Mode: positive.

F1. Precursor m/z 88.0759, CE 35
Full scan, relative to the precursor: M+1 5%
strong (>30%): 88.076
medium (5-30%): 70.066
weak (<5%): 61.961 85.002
Ion formula probably C4H10NO+. Possibly formed in the source. Confidence 0.90. Observed at 73 s.

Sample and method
Species: Mus musculus
Acquired on: Thermo Q Exactive Orbitrap
Study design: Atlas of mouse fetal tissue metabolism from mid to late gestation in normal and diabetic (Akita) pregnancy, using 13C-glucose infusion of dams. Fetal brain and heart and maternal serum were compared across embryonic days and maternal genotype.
Sample metadata: time: embryonic day 15; genotype: Akita diabetic dam; health: diabetic pregnancy (hyperglycemic); material: maternal serum; treatment: 13C-glucose infusion of dam for 3 hours
Data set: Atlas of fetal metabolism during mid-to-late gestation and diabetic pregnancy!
